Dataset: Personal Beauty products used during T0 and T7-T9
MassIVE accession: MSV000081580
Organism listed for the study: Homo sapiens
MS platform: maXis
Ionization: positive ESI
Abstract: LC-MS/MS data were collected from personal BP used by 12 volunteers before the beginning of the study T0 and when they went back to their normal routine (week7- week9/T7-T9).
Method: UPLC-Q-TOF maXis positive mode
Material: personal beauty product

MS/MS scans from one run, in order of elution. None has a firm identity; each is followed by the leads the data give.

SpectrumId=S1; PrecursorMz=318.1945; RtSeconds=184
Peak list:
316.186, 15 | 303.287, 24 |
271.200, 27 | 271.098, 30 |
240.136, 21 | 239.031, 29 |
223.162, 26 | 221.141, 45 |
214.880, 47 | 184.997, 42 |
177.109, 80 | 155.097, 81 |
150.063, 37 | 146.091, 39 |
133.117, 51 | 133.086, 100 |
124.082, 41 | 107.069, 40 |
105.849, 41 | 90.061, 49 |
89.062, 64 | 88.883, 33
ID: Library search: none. No confident formula. By mass alone: 146.091 C5H12N3O2+, 107.069 C4H11O3+.

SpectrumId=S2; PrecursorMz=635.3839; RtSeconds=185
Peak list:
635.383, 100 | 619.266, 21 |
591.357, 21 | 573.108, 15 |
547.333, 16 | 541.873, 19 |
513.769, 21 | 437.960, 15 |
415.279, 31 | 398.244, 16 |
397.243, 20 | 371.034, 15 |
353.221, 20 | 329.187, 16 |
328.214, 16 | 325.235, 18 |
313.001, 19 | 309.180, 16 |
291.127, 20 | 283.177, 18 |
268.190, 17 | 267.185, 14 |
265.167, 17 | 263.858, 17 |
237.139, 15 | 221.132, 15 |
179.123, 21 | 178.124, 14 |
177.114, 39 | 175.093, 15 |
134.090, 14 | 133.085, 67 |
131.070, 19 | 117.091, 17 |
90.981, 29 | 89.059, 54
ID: Best ion formula, uncertain: C28H59O15+. This scan alone may not settle the call. Some main peaks are unassigned, so the spectrum may be mixed.

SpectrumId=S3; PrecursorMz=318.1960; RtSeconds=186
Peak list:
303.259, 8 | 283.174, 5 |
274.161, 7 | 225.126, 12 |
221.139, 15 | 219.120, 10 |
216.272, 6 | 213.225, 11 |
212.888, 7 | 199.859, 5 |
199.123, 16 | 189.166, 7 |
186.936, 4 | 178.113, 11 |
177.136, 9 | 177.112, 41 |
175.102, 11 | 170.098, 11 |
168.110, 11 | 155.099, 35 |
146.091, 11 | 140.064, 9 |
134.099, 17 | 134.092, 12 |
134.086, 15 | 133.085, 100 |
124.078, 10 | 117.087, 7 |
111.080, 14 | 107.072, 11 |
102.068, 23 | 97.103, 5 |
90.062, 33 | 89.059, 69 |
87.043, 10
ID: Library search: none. No confident formula. By mass alone: 146.091 C5H12N3O2+, 89.059 C4H9O2+, 87.043 C4H7O2+.

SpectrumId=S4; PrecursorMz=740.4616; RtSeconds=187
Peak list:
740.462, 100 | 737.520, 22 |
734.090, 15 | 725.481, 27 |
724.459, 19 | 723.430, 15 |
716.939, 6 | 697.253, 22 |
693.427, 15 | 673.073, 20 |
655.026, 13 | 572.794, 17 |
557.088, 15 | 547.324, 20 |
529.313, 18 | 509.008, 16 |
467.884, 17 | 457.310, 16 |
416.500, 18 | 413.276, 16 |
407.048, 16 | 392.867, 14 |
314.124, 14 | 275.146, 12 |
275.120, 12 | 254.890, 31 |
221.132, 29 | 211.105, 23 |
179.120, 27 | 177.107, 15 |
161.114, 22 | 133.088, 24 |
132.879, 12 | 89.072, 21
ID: Best ion formula, uncertain: C32H70NO17+. This scan alone may not settle the call. Some main peaks are unassigned, so the spectrum may be mixed.

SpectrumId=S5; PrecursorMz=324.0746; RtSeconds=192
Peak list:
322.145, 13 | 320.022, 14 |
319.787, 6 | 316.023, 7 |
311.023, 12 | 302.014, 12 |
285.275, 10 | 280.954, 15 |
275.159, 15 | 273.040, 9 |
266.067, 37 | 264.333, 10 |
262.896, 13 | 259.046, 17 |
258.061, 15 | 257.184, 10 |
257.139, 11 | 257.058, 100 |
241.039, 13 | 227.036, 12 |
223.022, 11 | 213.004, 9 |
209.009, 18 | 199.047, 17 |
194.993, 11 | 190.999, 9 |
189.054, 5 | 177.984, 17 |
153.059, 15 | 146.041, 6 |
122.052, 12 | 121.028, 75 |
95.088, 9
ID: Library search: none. Formula candidates: C11H18NO8S+, score 0.13.

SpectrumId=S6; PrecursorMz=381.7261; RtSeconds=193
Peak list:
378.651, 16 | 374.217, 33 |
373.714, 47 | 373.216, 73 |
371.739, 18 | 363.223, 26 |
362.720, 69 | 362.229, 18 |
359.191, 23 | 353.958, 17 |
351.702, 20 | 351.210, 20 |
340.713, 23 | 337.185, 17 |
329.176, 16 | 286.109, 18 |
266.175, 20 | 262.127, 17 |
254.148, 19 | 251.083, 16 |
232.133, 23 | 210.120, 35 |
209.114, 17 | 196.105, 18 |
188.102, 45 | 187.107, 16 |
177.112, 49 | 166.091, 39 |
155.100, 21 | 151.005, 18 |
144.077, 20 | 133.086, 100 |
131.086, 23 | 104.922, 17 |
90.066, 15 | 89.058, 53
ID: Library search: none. No confident formula. By mass alone: 131.086 C10H11+, 89.058 C4H9O2+.

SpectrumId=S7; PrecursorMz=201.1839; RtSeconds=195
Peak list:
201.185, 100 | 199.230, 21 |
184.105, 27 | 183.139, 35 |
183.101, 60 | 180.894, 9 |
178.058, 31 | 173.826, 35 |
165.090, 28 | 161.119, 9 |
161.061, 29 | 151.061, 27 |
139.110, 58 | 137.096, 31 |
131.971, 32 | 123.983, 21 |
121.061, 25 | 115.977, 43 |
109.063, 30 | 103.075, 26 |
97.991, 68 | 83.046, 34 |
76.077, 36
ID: Best ion formula, uncertain: C12H25O2+. This scan alone may not settle the call. Some main peaks are unassigned, so the spectrum may be mixed.

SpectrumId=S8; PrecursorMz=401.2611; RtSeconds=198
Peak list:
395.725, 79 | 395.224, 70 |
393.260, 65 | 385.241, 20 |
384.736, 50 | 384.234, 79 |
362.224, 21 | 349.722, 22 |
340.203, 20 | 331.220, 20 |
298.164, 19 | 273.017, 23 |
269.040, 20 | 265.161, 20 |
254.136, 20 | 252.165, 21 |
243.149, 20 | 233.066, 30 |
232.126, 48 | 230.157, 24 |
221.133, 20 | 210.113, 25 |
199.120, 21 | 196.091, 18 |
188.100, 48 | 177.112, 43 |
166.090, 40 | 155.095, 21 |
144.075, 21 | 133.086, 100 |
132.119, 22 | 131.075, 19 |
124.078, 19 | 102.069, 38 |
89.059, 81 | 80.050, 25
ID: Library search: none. No confident formula. Mass differences fit NH3 to 384.234. By mass alone: 144.075 C5H10N3O2+, 89.059 C4H9O2+, 80.050 C5H6N+.

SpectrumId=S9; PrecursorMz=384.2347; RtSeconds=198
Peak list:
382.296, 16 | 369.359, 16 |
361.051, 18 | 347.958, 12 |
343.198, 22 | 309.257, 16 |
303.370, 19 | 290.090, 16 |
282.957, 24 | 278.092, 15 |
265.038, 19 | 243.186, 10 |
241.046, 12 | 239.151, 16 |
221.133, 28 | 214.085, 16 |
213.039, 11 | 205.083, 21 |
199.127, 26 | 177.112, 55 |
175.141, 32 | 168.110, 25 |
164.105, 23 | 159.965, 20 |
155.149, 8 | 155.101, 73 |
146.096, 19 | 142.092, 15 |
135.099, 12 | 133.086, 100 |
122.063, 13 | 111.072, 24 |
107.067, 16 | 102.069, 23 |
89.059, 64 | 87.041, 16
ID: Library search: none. No confident formula. By mass alone: 146.096 C10H12N+, 89.059 C4H9O2+.

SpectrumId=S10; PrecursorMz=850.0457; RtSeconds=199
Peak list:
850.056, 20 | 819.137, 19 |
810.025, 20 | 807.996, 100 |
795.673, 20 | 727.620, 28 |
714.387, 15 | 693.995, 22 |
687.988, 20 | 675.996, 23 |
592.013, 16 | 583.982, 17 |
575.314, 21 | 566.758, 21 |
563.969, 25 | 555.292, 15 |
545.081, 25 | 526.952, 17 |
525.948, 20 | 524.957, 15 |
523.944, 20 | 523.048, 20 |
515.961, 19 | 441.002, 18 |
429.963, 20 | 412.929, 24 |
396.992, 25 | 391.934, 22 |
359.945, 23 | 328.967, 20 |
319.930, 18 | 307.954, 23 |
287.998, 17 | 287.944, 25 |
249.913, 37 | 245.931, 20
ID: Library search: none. No confident formula. Mass differences fit C3H6 to 807.996, C6H10O5 to 687.988.

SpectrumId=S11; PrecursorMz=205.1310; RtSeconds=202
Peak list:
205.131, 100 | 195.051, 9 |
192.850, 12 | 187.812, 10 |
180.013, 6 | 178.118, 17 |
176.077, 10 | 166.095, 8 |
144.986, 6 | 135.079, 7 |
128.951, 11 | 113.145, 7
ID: Best ion formula, uncertain: C10H18N2NaO+. This scan alone may not settle the call.

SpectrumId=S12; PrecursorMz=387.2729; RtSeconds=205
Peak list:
385.248, 9 | 371.115, 5 |
347.135, 9 | 343.147, 7 |
341.176, 8 | 323.009, 8 |
321.232, 12 | 315.172, 9 |
313.213, 11 | 267.165, 12 |
247.143, 12 | 223.144, 10 |
218.045, 7 | 215.090, 7 "C9H12N4NaO+" |
213.060, 6 | 206.134, 25 |
205.131, 100 "C10H18N2NaO+" | 200.002, 10 |
178.123, 17 "C11H16NO+"
ID: Ion formula C20H36N4NaO2+; adduct and structure open. This scan alone may not settle the call.

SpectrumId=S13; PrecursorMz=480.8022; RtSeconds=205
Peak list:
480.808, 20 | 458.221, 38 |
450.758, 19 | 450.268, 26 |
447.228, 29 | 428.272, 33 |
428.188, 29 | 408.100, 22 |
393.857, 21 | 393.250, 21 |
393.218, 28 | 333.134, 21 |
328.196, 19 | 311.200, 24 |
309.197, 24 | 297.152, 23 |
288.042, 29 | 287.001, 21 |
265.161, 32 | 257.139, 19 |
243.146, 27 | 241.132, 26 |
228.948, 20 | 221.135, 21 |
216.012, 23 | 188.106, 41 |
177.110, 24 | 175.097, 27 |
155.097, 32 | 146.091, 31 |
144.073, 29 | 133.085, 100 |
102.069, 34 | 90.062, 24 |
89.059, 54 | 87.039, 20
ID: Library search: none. No confident formula. By mass alone: 146.091 C5H12N3O2+, 89.059 C4H9O2+.

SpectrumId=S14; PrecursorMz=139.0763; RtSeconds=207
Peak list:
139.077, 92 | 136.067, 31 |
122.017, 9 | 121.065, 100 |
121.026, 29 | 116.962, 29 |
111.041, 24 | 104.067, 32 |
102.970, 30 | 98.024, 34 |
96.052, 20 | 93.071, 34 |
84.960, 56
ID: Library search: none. No confident formula. Mass differences fit H2O to 121.065, CH2O2 to 93.071. By mass alone: 93.071 C7H9+.

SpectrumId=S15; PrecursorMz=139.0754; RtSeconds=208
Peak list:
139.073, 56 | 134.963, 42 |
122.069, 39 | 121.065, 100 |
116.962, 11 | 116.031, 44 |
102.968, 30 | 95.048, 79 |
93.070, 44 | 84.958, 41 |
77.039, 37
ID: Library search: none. Formula candidates: C8H11O2+, score 0.91. Top candidate: [M+H]+ of C8H10O2. Under C8H11O2+: fragments: 121.065 C8H9O+, 95.048 C6H7O+, 93.070 C7H9+, 77.039 C6H5+. Mass differences fit H2O to 121.065, CH2O2 to 93.070.

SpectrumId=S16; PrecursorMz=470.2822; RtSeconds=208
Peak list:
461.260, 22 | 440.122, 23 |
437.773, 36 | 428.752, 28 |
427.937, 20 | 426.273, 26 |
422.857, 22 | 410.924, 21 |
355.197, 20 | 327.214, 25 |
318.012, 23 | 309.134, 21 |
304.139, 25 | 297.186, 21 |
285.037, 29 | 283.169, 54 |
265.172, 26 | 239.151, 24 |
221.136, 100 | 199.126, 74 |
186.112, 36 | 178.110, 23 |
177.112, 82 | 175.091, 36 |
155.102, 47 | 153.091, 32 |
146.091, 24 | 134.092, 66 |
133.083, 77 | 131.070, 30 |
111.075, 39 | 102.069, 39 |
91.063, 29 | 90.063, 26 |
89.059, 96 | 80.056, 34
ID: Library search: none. No confident formula. By mass alone: 146.091 C5H12N3O2+, 89.059 C4H9O2+.
